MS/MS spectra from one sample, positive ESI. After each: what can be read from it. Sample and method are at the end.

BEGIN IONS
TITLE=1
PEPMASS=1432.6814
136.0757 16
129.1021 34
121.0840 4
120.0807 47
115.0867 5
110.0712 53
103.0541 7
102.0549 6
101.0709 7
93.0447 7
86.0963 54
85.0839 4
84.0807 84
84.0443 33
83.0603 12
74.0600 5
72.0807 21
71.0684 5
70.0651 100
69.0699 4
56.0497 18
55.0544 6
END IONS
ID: Small ions: 129.1021 C6H13N2O+, 110.0712 C5H8N3+, 86.0963 C5H12N+, 84.0807 C5H10N+, 70.0651 C4H8N+. Possible markers: 110.0712 (histidine immonium), 86.0963 (leucine or isoleucine immonium), 84.0807 (lysine or pipecolate immonium). RT 5.1 min.

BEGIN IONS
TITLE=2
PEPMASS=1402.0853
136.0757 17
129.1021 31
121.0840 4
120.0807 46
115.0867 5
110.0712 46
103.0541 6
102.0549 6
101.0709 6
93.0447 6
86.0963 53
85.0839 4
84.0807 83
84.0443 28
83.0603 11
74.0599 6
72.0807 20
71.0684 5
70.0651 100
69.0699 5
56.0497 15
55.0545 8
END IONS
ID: Small ions: 129.1021 C6H13N2O+, 110.0712 C5H8N3+, 86.0963 C5H12N+, 84.0807 C5H10N+, 70.0651 C4H8N+. Possible markers: 110.0712 (histidine immonium), 86.0963 (leucine or isoleucine immonium), 84.0807 (lysine or pipecolate immonium). RT 5.1 min.

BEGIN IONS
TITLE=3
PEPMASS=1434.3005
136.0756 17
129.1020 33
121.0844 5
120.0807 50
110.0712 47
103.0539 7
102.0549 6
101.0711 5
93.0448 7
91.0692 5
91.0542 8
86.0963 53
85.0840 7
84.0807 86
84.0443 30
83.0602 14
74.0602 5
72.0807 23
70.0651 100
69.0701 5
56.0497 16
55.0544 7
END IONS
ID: Small ions: 129.1020 C6H13N2O+, 110.0712 C5H8N3+, 86.0963 C5H12N+, 84.0807 C5H10N+, 70.0651 C4H8N+. Possible markers: 110.0712 (histidine immonium), 86.0963 (leucine or isoleucine immonium), 84.0807 (lysine or pipecolate immonium). RT 5.1 min.

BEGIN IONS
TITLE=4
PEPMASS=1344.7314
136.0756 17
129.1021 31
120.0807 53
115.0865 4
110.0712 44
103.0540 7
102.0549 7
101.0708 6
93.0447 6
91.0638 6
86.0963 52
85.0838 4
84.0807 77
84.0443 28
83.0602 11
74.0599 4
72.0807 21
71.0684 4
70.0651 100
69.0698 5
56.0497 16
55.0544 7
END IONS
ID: Small ions: 129.1021 C6H13N2O+, 110.0712 C5H8N3+, 86.0963 C5H12N+, 84.0807 C5H10N+, 70.0651 C4H8N+. Possible markers: 110.0712 (histidine immonium), 86.0963 (leucine or isoleucine immonium), 84.0807 (lysine or pipecolate immonium). RT 5.1 min.

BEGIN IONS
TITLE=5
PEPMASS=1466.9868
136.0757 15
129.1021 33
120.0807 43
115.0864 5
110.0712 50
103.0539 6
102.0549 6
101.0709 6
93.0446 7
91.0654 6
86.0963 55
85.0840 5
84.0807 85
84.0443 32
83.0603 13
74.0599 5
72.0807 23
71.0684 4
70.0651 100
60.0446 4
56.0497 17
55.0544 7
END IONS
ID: Small ions: 129.1021 C6H13N2O+, 110.0712 C5H8N3+, 86.0963 C5H12N+, 84.0807 C5H10N+, 70.0651 C4H8N+. Possible markers: 110.0712 (histidine immonium), 86.0963 (leucine or isoleucine immonium), 84.0807 (lysine or pipecolate immonium). RT 5.1 min.

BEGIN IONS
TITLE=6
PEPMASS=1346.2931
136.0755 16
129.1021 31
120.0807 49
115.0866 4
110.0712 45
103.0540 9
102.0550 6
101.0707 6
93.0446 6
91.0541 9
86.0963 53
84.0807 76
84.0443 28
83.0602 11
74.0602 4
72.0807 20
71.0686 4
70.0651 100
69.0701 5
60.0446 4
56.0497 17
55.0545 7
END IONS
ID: Small ions: 129.1021 C6H13N2O+, 110.0712 C5H8N3+, 86.0963 C5H12N+, 84.0807 C5H10N+, 70.0651 C4H8N+. Possible markers: 110.0712 (histidine immonium), 86.0963 (leucine or isoleucine immonium), 84.0807 (lysine or pipecolate immonium). RT 5.2 min.

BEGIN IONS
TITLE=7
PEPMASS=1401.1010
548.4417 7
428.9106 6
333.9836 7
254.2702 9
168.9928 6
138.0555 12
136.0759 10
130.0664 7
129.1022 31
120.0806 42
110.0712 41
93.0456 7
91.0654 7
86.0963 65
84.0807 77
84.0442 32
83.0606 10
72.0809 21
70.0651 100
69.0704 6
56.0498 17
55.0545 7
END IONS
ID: Small ions: 110.0712 C5H8N3+, 86.0963 C5H12N+, 84.0807 C5H10N+, 84.0442 C4H6NO+, 70.0651 C4H8N+. Possible markers: 110.0712 (histidine immonium), 86.0963 (leucine or isoleucine immonium), 84.0807 (lysine or pipecolate immonium). RT 5.2 min.

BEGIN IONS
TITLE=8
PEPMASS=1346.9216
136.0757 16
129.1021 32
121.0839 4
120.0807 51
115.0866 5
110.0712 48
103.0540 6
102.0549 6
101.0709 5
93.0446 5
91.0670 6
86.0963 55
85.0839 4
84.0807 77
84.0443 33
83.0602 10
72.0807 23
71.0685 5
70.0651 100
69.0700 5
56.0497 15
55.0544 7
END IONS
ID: Small ions: 110.0712 C5H8N3+, 86.0963 C5H12N+, 84.0807 C5H10N+, 84.0443 C4H6NO+, 70.0651 C4H8N+. Possible markers: 110.0712 (histidine immonium), 86.0963 (leucine or isoleucine immonium), 84.0807 (lysine or pipecolate immonium). RT 5.2 min.

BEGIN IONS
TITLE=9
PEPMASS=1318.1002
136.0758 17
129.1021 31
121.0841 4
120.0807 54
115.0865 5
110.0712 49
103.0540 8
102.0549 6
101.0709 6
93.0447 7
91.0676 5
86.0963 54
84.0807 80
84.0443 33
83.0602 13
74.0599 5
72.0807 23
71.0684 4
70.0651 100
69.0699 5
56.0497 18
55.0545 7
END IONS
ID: Small ions: 110.0712 C5H8N3+, 86.0963 C5H12N+, 84.0807 C5H10N+, 84.0443 C4H6NO+, 70.0651 C4H8N+. Possible markers: 110.0712 (histidine immonium), 86.0963 (leucine or isoleucine immonium), 84.0807 (lysine or pipecolate immonium). RT 5.2 min.

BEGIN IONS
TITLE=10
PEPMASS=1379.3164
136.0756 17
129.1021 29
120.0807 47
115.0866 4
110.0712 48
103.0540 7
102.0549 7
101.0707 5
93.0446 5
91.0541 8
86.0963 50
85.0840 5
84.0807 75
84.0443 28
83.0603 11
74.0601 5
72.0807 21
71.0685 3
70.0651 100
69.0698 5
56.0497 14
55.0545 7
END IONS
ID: Small ions: 129.1021 C6H13N2O+, 110.0712 C5H8N3+, 86.0963 C5H12N+, 84.0807 C5H10N+, 70.0651 C4H8N+. Possible markers: 110.0712 (histidine immonium), 86.0963 (leucine or isoleucine immonium), 84.0807 (lysine or pipecolate immonium). RT 5.2 min.

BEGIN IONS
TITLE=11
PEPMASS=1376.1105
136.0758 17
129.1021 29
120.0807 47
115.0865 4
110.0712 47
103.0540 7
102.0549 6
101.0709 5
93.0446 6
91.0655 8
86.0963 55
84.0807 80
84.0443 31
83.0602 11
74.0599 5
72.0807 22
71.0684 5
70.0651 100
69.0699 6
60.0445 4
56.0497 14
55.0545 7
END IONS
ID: Small ions: 110.0712 C5H8N3+, 86.0963 C5H12N+, 84.0807 C5H10N+, 84.0443 C4H6NO+, 70.0651 C4H8N+. Possible markers: 110.0712 (histidine immonium), 86.0963 (leucine or isoleucine immonium), 84.0807 (lysine or pipecolate immonium). RT 5.2 min.

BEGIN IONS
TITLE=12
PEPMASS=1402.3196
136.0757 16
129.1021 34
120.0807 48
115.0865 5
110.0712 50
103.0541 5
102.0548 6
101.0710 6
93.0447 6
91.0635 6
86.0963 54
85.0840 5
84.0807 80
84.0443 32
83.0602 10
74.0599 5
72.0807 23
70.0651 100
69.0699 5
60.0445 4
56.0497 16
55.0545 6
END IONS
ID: Small ions: 129.1021 C6H13N2O+, 110.0712 C5H8N3+, 86.0963 C5H12N+, 84.0807 C5H10N+, 70.0651 C4H8N+. Possible markers: 110.0712 (histidine immonium), 86.0963 (leucine or isoleucine immonium), 84.0807 (lysine or pipecolate immonium). RT 5.2 min.

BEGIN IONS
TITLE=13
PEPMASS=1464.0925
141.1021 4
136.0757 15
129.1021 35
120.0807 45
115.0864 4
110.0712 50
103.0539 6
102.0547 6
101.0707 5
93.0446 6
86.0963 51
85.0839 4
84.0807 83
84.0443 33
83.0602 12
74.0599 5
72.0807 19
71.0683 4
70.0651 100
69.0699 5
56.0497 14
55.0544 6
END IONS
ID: Small ions: 129.1021 C6H13N2O+, 110.0712 C5H8N3+, 86.0963 C5H12N+, 84.0807 C5H10N+, 70.0651 C4H8N+. Possible markers: 110.0712 (histidine immonium), 86.0963 (leucine or isoleucine immonium), 84.0807 (lysine or pipecolate immonium). RT 5.2 min.

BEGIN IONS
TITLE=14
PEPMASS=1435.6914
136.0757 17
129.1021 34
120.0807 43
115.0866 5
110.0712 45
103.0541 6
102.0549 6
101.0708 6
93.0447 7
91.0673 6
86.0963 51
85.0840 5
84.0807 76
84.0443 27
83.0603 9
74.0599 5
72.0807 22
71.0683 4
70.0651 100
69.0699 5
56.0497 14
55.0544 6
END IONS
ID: Small ions: 129.1021 C6H13N2O+, 110.0712 C5H8N3+, 86.0963 C5H12N+, 84.0807 C5H10N+, 70.0651 C4H8N+. Possible markers: 110.0712 (histidine immonium), 86.0963 (leucine or isoleucine immonium), 84.0807 (lysine or pipecolate immonium). RT 5.2 min.

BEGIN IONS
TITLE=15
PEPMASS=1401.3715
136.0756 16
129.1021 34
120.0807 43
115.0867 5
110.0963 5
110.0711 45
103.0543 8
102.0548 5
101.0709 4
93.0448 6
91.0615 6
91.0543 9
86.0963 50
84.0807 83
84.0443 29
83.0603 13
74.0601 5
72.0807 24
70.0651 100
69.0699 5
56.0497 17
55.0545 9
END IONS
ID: Small ions: 129.1021 C6H13N2O+, 110.0711 C5H8N3+, 86.0963 C5H12N+, 84.0807 C5H10N+, 70.0651 C4H8N+. Possible markers: 110.0711 (histidine immonium), 86.0963 (leucine or isoleucine immonium), 84.0807 (lysine or pipecolate immonium). RT 5.2 min.

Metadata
Organism: Mus musculus
Instrument: Q Exactive
Sample metadata: material: blood serum; extract: 70% methanol; genotype: wild type
Dataset: BAAT knockout mouse metabolome
Repository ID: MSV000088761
